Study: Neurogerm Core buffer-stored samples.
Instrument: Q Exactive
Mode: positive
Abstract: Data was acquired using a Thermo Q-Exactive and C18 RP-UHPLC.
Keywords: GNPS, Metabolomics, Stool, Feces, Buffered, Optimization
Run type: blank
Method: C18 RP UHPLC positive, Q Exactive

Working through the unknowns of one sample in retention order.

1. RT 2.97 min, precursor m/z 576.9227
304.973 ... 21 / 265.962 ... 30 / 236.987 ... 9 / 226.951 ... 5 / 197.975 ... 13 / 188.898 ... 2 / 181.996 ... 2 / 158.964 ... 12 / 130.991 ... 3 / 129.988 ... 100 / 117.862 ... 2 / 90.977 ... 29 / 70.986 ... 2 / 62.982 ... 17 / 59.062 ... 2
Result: Likely inorganic or metal-containing ion. Confidence 0.80.

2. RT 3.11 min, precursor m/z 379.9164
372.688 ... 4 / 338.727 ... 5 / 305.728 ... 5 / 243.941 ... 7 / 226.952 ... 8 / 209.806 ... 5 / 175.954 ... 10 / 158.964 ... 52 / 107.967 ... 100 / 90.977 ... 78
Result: Likely inorganic or metal-containing ion. Confidence 0.80.

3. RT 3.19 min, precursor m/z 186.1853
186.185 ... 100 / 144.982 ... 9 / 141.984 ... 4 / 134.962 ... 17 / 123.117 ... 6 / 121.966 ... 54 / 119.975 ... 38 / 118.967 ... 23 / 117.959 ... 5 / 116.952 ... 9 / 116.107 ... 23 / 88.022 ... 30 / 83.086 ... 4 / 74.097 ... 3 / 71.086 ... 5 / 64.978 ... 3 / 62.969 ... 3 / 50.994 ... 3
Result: Likely formula C11H23NO ([M+H]+, ion C11H24NO+).

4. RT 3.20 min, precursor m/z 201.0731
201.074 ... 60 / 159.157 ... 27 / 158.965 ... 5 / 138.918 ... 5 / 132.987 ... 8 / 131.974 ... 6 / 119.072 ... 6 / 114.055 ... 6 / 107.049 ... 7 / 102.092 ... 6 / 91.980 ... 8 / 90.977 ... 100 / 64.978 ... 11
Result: No formula scored well. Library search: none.

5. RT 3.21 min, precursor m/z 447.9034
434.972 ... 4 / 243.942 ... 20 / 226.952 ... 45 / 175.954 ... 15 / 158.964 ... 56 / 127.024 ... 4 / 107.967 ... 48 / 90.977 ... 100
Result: Likely inorganic or metal-containing ion. Confidence 0.80.

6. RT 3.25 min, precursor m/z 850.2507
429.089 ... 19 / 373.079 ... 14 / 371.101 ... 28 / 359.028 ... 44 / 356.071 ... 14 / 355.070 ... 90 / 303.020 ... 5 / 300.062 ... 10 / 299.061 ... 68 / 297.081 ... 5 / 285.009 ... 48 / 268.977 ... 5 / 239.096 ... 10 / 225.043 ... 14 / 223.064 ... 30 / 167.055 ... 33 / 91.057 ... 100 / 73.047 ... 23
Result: Likely siloxane background ion. Confidence 0.95.

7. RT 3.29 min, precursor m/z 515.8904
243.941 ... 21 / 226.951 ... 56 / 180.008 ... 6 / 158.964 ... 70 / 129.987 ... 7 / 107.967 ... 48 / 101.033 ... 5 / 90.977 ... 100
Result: Likely inorganic or metal-containing ion. Confidence 0.80.

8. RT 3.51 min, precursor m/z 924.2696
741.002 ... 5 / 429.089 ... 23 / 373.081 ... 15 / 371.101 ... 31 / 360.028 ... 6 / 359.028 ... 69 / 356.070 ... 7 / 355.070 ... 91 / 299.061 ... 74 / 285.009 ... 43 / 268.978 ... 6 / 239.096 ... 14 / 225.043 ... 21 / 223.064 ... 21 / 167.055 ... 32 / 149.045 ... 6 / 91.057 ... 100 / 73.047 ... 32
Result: Likely siloxane background ion. Confidence 0.95.

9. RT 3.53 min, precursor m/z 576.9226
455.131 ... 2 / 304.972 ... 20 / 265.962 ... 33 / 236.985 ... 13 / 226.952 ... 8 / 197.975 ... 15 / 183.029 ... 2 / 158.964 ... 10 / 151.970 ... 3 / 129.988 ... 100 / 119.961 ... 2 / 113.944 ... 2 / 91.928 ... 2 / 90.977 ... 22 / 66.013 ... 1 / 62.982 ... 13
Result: Likely inorganic or metal-containing ion. Confidence 0.80.

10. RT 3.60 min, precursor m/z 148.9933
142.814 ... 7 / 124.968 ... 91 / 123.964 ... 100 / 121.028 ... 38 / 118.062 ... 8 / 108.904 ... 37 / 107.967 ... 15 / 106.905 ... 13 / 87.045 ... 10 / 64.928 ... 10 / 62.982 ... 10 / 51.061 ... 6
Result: Likely inorganic or metal-containing ion. Confidence 0.80.

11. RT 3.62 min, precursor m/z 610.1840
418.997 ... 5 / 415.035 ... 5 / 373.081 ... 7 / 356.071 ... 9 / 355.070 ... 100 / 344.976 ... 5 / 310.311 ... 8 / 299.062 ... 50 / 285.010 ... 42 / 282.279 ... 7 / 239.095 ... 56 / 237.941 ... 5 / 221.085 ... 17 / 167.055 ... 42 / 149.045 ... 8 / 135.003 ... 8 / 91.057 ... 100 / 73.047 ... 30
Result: Likely siloxane background ion. Confidence 0.95.

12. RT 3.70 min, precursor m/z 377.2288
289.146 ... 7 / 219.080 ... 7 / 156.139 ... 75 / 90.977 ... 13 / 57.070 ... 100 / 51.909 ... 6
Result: Ranked ion formulas (unconfirmed): C17H33N2O7+ (score 0.20, explains 63%). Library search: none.

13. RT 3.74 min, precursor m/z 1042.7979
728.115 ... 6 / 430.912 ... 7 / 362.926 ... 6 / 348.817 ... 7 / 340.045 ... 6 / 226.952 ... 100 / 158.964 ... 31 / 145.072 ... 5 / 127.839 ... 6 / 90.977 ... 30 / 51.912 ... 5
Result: Reads as salt cluster ion (C15H11O26F6Na14+). Confidence 0.90.

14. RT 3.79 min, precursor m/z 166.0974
166.097 ... 29 <C8H12N3O+ (precursor)> / 151.074 ... 1 / 148.087 ... 7 <C8H10N3+ (H2O lost)> / 137.082 ... 2 / 125.090 ... 5 / 125.082 ... 4 / 125.071 ... 6 <C6H9N2O+ (C2H3N lost)> / 124.087 ... 100 <C6H10N3+ (C2H2O lost)> / 107.061 ... 2 / 102.970 ... 1 / 90.955 ... 1 / 87.044 ... 2 / 84.960 ... 11 / 84.044 ... 2 / 83.988 ... 1 / 83.061 ... 7 <C4H7N2+ (C4H5NO lost)> / 69.045 ... 1
Result: Likely formula C8H11N3O ([M+H]+, ion C8H12N3O+). A better scan would help confirm this. Confidence 0.87.

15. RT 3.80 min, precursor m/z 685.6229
403.368 ... 27 <C26H47N2O+> / 401.352 ... 15 <C26H45N2O+> / 386.341 ... 67 <C26H44NO+> / 384.327 ... 47 <C26H42NO+> / 229.837 ... 8 / 160.839 ... 8 / 145.102 ... 9 <C11H13+> / 131.086 ... 13 <C10H11+> / 117.070 ... 11 <C9H9+> / 105.070 ... 100 <C8H9+> / 95.085 ... 9 <C7H11+>
Result: Likely formula C44H80N2O3 ([M+H]+, ion C44H81N2O3+). Class: Fatty Acyls. Confidence 0.83.
Structure candidates for C44H80N2O3 [M+H]+, most likely first: CCCCCCCCCCCCCCCCCC(=O)NCc1cccc(CNC(=O)CCCCCCCCCCC(O)CCCCCC)c1: 30%; not listed: 70%

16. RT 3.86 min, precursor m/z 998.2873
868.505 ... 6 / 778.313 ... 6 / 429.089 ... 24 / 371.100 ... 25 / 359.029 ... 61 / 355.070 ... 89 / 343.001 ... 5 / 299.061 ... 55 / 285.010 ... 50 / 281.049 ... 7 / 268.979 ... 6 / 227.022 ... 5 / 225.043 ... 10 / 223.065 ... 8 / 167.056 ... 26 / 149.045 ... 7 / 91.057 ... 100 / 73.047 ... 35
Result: Likely siloxane background ion. Confidence 0.95.

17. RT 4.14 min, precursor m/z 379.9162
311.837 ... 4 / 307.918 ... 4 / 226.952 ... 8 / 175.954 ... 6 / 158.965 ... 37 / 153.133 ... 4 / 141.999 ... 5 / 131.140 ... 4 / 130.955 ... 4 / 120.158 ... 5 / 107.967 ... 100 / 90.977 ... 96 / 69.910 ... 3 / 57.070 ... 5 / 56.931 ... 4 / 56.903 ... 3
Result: Likely inorganic or metal-containing ion. Confidence 0.80.

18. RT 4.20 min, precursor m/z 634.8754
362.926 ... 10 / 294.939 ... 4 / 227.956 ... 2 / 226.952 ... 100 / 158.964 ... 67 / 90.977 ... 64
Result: Likely inorganic or metal-containing ion. Confidence 0.80.

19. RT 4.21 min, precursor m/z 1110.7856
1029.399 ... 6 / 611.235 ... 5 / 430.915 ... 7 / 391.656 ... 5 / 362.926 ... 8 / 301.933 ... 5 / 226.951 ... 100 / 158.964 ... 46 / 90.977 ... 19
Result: Reads as salt cluster ion (C16H12O28F6Na15+). Confidence 0.89.

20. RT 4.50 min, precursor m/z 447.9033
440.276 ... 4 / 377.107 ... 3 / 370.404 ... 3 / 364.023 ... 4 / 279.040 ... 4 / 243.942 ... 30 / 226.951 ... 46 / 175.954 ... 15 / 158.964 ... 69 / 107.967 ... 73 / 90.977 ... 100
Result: Likely inorganic or metal-containing ion. Confidence 0.80.

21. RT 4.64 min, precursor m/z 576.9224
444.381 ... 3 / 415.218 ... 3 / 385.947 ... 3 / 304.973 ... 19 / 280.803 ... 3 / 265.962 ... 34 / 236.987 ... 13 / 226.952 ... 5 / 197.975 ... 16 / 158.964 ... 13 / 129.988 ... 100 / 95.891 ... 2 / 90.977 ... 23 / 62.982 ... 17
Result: Likely inorganic or metal-containing ion. Confidence 0.80.

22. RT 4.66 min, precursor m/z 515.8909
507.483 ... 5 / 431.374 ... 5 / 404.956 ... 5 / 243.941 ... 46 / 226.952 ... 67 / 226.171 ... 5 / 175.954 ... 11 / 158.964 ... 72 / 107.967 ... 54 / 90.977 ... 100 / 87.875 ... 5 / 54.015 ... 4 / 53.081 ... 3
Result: Likely inorganic or metal-containing ion. Confidence 0.80.

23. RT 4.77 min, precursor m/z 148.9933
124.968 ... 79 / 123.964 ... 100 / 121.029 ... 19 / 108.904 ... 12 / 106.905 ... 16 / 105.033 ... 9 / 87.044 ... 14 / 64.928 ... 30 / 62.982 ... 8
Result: Likely inorganic or metal-containing ion. Confidence 0.80.

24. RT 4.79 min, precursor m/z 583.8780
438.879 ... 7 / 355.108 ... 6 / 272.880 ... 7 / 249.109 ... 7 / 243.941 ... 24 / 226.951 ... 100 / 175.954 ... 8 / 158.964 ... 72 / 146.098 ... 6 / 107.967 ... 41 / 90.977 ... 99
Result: Likely inorganic or metal-containing ion. Confidence 0.80.

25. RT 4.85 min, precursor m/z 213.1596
213.162 ... 39 <C11H21N2O2+ (precursor)> / 129.988 ... 3 / 114.055 ... 4 / 88.076 ... 100 <C4H10NO+>
Result: Likely formula C11H20N2O2 ([M+H]+, ion C11H21N2O2+). Confidence 0.89.
